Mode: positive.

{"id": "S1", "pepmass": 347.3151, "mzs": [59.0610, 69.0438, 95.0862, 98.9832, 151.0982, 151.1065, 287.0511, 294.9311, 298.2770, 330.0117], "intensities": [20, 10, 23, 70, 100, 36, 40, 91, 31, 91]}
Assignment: Tentative composition C20H43O4+. A better scan would help confirm this. Observed at 2.8 min.

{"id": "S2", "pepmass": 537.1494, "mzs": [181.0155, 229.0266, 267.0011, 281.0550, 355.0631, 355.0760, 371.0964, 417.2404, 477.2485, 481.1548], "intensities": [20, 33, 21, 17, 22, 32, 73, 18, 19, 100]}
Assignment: Reads as siloxane background ion. A better scan would help confirm this. Confidence 0.90. Observed at 3.0 min.

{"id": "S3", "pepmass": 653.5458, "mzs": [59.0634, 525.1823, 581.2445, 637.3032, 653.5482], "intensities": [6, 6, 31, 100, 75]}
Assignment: Tentative composition C38H73N2O6+. Another ion of the same compound would help confirm this. Much of the strong signal is not assigned to this ion. Observed at 2.6 min.

{"id": "S4", "pepmass": 324.2163, "mzs": [149.0233, 201.0443, 205.0850, 279.1062, 279.1602, 283.2847, 305.9202, 307.2545, 324.2170], "intensities": [51, 2, 23, 3, 41, 2, 3, 11, 100], "annotation": ["C8H5O3+", "", "", "", "C16H23O4+", "", "", "", "C18H30NO4+ precursor"]}
Assignment: Ion formula C18H30NO4+; adduct and structure open. A better scan would help confirm this. Confidence 0.92. Observed at 3.0 min.

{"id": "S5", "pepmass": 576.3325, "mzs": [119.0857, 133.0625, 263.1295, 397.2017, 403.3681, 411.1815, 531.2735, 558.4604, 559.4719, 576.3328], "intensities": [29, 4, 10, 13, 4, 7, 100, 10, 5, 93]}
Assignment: Losses from the precursor: C2H7N to 531.2735. Small ions: 119.0857 C9H11+. Formula: undetermined. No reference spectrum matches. Observed at 2.7 min.

{"id": "S6", "pepmass": 595.4915, "mzs": [279.2322, 317.1160, 391.3585, 405.3759, 435.3493, 559.4761, 560.4818, 577.4843, 578.4852, 595.4941], "intensities": [6, 11, 16, 10, 17, 40, 18, 86, 7, 100], "annotation": ["C18H31O2+", "", "C26H47O2+", "", "C27H47O4+", "", "", "C36H65O5+", "", "C36H67O6+ precursor"]}
Assignment: C36H67O6+; most likely C36H66O6 as [M+H]+. No structure assigned. Confidence 0.86. Observed at 2.4 min.

{"id": "S7", "pepmass": 654.3301, "mzs": [393.0870, 525.1807, 581.2427, 637.3052, 654.3317], "intensities": [4, 11, 31, 100, 15], "annotation": ["", "C25H35O8P2+", "C29H43O8P2+", "C33H51O8P2+", "C33H54NO8P2+ precursor"]}
Assignment: Tentatively CC(C)(C)c1ccc(OP2(=O)OCC3(CO2)COP(=O)(Oc2ccc(C(C)(C)C)cc2C(C)(C)C)OC3)c(C(C)(C)C)c1 (C33H50O8P2, [M+NH4]+). Confidence 0.63. Observed at 2.6 min.
Structure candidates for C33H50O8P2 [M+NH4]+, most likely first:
  CC(C)(C)c1ccc(OP2(=O)OCC3(CO2)COP(=O)(Oc2ccc(C(C)(C)C)cc2C(C)(C)C)OC3)c(C(C)(C)C)c1 (0.63)
  none of these (0.37)

{"id": "S8", "pepmass": 612.5182, "mzs": [279.2304, 297.2421, 315.2534, 391.3580, 405.3739, 435.3487, 559.4696, 577.4825, 595.4911, 612.5194], "intensities": [37, 12, 12, 11, 13, 15, 44, 100, 71, 30], "annotation": ["C18H31O2+", "C18H33O3+", "C18H35O4+", "C26H47O2+", "C27H49O2+", "", "C36H63O4+", "C36H65O5+", "C36H67O6+", "C36H70NO6+ precursor"]}
Assignment: C36H70NO6+; most likely C36H66O6 as [M+NH4]+. No structure assigned. Confidence 0.86. Observed at 2.6 min.

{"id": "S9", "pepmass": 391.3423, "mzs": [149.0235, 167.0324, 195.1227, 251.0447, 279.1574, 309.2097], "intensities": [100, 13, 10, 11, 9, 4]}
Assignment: Ion formula C22H47O5+; adduct and structure open. Another ion of the same compound would help confirm this. Observed at 2.7 min.

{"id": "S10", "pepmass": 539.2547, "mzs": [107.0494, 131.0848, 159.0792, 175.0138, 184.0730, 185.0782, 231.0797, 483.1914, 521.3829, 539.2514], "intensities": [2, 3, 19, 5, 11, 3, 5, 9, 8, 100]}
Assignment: Losses from the precursor: C4H8 to 483.1914. Small ions: 131.0848 C10H11+. Formula: undetermined. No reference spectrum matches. Observed at 2.9 min.

{"id": "S11", "pepmass": 637.3044, "mzs": [337.0238, 393.0873, 469.1183, 525.1815, 581.2440, 637.3068], "intensities": [3, 4, 2, 12, 45, 100], "annotation": ["", "C15H23O8P2+", "C21H27O8P2+", "C25H35O8P2+", "C29H43O8P2+", "C33H51O8P2+ precursor"]}
Assignment: Tentative composition C33H51O8P2+. Another ion of the same compound would help confirm this. Confidence 0.69. Observed at 2.8 min.

{"id": "S12", "pepmass": 614.5323, "mzs": [245.2265, 263.2373, 281.2478, 299.2583, 317.2691, 437.3873, 561.4872, 579.5013, 597.5098, 614.5323], "intensities": [13, 27, 100, 29, 72, 7, 36, 75, 66, 48], "annotation": ["C18H29+", "C18H31O+", "C18H33O2+", "C18H35O3+", "C18H37O4+", "", "C36H65O4+", "C36H67O5+", "C36H69O6+", "C36H72NO6+ precursor"]}
Assignment: C36H72NO6+; most likely C36H68O6 as [M+NH4]+. No structure assigned. Confidence 0.89. Observed at 2.8 min.

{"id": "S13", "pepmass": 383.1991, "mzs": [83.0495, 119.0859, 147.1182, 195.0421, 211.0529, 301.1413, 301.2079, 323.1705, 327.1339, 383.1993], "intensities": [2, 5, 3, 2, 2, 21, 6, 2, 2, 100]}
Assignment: Losses from the precursor: C4H8 to 327.1339. Small ions: 119.0859 C9H11+, 83.0495 C5H7O+. Formula: undetermined. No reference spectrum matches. Observed at 2.3 min.

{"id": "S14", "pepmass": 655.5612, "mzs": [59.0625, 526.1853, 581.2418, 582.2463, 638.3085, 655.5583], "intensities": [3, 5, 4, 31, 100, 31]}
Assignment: Tentative composition C38H75N2O6+. Another ion of the same compound would help confirm this. Much of the strong signal is not assigned to this ion. Observed at 2.8 min.

{"id": "S15", "pepmass": 584.4722, "mzs": [89.0607, 133.0854, 177.1121, 221.1376, 327.2025, 371.2279, 525.3768, 526.3755, 567.4457, 584.4736], "intensities": [4, 9, 5, 2, 1, 37, 2, 13, 7, 100], "annotation": ["C4H9O2+", "C6H13O3+", "C8H17O4+", "C10H21O5+", "", "C16H35O9+", "", "", "C30H63O9+", "C30H66NO9+ precursor"]}
Assignment: Tentatively CCCCCCCCCCCCCCOCCOCCOCCOCCOCCOCCOCCOCCO or a related isomer (C30H62O9, [M+NH4]+). Class: Organooxygen compounds. Confidence 0.51. Observed at 2.4 min.
Structure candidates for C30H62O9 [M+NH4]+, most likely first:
  CCCCCCCCCCCCCCOCCOCCOCCOCCOCCOCCOCCOCCO (0.39)
  CCCCCCCCCCCCC(C)OCCOCCOCCOCCOCCOCCOCCOCCO (in silico) (0.05)
  none of these (0.56)

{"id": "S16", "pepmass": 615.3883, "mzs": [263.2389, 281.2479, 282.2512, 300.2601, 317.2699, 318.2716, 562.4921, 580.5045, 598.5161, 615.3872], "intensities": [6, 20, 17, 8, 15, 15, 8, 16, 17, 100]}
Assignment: Ion formula C34H56NaO8+; adduct and structure open. Another ion of the same compound would help confirm this. Observed at 3.0 min.

{"id": "S17", "pepmass": 595.4933, "mzs": [279.2275, 317.1160, 405.3745, 531.4623, 559.4690, 560.4717, 577.4839, 578.4865, 578.5084, 595.4907], "intensities": [20, 11, 17, 9, 48, 78, 84, 35, 9, 100], "annotation": ["", "", "C27H49O2+", "C31H63O6+", "C36H63O4+", "", "C36H65O5+", "", "", "C36H67O6+ precursor"]}
Assignment: Tentative composition C36H67O6+. Another ion of the same compound would help confirm this. Confidence 0.66. Observed at 2.7 min.

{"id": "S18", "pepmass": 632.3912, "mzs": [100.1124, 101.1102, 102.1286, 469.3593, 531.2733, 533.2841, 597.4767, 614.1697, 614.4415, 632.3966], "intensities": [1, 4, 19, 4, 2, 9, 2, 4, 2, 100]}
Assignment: Small ions: 102.1286 C6H16N+, 100.1124 C6H14N+. Formula: undetermined. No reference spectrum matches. Observed at 2.9 min.

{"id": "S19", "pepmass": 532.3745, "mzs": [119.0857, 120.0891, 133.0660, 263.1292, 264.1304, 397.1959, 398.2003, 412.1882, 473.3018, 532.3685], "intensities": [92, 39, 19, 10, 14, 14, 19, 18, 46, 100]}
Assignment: Losses from the precursor: C3H9N to 473.3018. Small ions: 119.0857 C9H11+. Formula: undetermined. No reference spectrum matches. Observed at 2.9 min.

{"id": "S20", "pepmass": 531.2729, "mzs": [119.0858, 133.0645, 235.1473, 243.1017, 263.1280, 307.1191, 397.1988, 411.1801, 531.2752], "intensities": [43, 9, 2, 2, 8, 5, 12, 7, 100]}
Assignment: Small ions: 119.0858 C9H11+. Ranked ion formulas (unconfirmed): C26H44O9P+ (95% of fragment height); C33H39O6+ (95% of fragment height). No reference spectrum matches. Observed at 2.8 min.

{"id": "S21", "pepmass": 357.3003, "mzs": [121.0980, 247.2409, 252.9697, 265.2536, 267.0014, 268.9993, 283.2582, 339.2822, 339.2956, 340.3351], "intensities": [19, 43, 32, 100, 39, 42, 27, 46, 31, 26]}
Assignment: C21H41O4+; most likely C21H40O4 as [M+H]+. No structure assigned. Observed at 3.0 min.

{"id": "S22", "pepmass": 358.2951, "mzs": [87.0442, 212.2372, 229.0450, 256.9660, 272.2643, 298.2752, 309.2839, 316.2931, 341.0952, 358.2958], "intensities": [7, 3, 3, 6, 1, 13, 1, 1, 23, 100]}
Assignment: Tentative composition C20H40NO4+. Observed at 2.8 min.

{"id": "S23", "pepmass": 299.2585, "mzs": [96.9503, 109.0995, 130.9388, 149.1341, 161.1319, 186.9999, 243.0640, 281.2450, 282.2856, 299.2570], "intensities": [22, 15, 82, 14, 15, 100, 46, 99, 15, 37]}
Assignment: Tentative composition C18H35O3+. A better scan would help confirm this. Much of the strong signal is not assigned to this ion. Observed at 2.9 min.

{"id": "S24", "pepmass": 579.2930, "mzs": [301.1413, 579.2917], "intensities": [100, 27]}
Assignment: Tentative composition C32H44NaO8+. Confidence 0.90. Observed at 2.9 min.

{"id": "S25", "pepmass": 583.3850, "mzs": [219.1743, 524.3701, 525.3751, 583.3867], "intensities": [100, 4, 28, 60], "annotation": ["C15H23O+", "", "", "C33H51N4O5+ precursor"]}
Assignment: Tentative composition C33H51N4O5+. Confidence 0.57. Observed at 2.6 min.
Structure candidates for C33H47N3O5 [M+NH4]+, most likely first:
  CC(C)(C)c1cc(Cn2c(=O)[nH]c(=O)n(Cc3cc(C(C)(C)C)c(O)c(C(C)(C)C)c3)c2=O)cc(C(C)(C)C)c1O (0.46)
  none of these (0.54)

{"id": "S26", "pepmass": 408.3685, "mzs": [89.0608, 133.0854, 151.0955, 177.1118, 195.1228, 251.0493, 391.3426, 408.3678], "intensities": [14, 19, 3, 6, 100, 4, 67, 52], "annotation": ["", "", "", "", "C8H19O5+", "", "C22H47O5+", "C22H50NO5+ precursor"]}
Assignment: Tentatively 2-[2-[2-(2-tetradecoxyethoxy)ethoxy]ethoxy]ethanol, CCCCCCCCCCCCCCOCCOCCOCCOCCO or a related isomer (C22H46O5, [M+NH4]+). Class: Organooxygen compounds. Confidence 0.51. Observed at 2.6 min.
Structure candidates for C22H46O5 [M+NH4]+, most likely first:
  2-[2-[2-(2-tetradecoxyethoxy)ethoxy]ethoxy]ethanol, CCCCCCCCCCCCCCOCCOCCOCCOCCO (0.51)
  none of these (0.49)

{"id": "S27", "pepmass": 540.4463, "mzs": [89.0608, 133.0864, 177.1119, 221.1365, 239.1492, 283.1771, 327.2027, 505.4269, 523.4227, 540.4480], "intensities": [5, 11, 5, 2, 1, 2, 44, 2, 11, 100], "annotation": ["", "", "", "", "", "", "C14H31O8+", "", "C28H59O8+", "C28H62NO8+ precursor"]}
Assignment: C28H62NO8+; most likely C28H58O8 as [M+NH4]+. No structure assigned. Confidence 0.87. Observed at 2.4 min.
Structure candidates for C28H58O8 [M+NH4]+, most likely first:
  CCCCCCCCCCCCCCOCCOCCOCCOCCOCCOCCOCCO (0.26)
  CCCCCCCCCCCCC(C)OCCOCCOCCOCCOCCOCCOCCO (in silico) (0.06)
  none of these (0.68)

{"id": "S28", "pepmass": 320.3141, "mzs": [89.0600, 107.0706, 200.0619, 285.1309, 303.1359, 303.2910, 320.3154], "intensities": [32, 100, 6, 4, 9, 88, 42], "annotation": ["", "C4H11O3+", "", "", "", "C18H39O3+", "C18H42NO3+ precursor"]}
Assignment: Tentatively 2-(2-tetradecoxyethoxy)ethanol, CCCCCCCCCCCCCCOCCOCCO or a related isomer (C18H38O3, [M+NH4]+). Confidence 0.62. Observed at 2.8 min.
Structure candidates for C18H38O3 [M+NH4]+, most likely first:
  2-(2-tetradecoxyethoxy)ethanol, CCCCCCCCCCCCCCOCCOCCO (0.62)
  none of these (0.38)

{"id": "S29", "pepmass": 531.2737, "mzs": [119.0859, 133.0655, 235.1480, 263.1286, 279.1235, 307.1198, 397.2035, 411.1814, 472.2968, 531.2764], "intensities": [39, 9, 3, 5, 2, 3, 8, 6, 7, 100], "annotation": ["C9H11+", "C9H9O+", "C18H19+", "C15H19O4+", "C15H19O5+", "", "C24H29O5+", "C24H27O6+", "", "C33H39O6+ precursor"]}
Assignment: Tentative composition C33H39O6+. Another ion of the same compound would help confirm this. Confidence 0.51. Observed at 2.3 min.

{"id": "S30", "pepmass": 364.3420, "mzs": [89.0599, 133.0845, 151.0966, 347.3153, 364.3427], "intensities": [19, 7, 100, 42, 37], "annotation": ["", "", "C6H15O4+", "C20H43O4+", "C20H46NO4+ precursor"]}
Assignment: Likely 2-[2-(2-tetradecoxyethoxy)ethoxy]ethanol, CCCCCCCCCCCCCCOCCOCCOCCO or a close isomer (C20H42O4, [M+NH4]+). Class: Organooxygen compounds. Confidence 0.72. Observed at 2.7 min.
Structure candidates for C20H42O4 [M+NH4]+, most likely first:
  2-[2-(2-tetradecoxyethoxy)ethoxy]ethanol, CCCCCCCCCCCCCCOCCOCCOCCO (0.72)
  none of these (0.28)

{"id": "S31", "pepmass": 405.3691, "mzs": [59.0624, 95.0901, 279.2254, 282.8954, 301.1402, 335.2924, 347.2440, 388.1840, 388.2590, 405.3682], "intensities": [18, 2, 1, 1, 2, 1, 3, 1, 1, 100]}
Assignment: Tentative composition C22H49N2O4+. Another ion of the same compound would help confirm this. Observed at 2.8 min.

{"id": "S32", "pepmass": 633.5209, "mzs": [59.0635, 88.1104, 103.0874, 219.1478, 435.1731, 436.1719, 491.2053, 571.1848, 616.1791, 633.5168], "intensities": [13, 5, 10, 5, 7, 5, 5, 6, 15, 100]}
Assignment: Ion formula C38H69N2O5+; adduct and structure open. Another ion of the same compound would help confirm this. Observed at 3.0 min.

{"id": "S33", "pepmass": 548.3021, "mzs": [119.0855, 133.0642, 263.1255, 381.2035, 397.2029, 411.1748, 531.2738, 548.2999], "intensities": [17, 6, 8, 5, 14, 4, 100, 16], "annotation": ["C9H11+", "C9H9O+", "", "C24H29O4+", "", "", "C33H39O6+", "C33H42NO6+ precursor"]}
Assignment: Tentative composition C33H42NO6+. Confidence 0.90. Observed at 3.0 min.

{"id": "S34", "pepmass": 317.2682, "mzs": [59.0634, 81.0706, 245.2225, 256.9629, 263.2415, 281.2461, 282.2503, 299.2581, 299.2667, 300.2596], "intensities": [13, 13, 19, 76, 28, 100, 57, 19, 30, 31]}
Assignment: Ion formula C18H37O4+; adduct and structure open. A better scan would help confirm this. Observed at 3.1 min.

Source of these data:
Run type: pooled QC
Method: positive mode QTOF
Data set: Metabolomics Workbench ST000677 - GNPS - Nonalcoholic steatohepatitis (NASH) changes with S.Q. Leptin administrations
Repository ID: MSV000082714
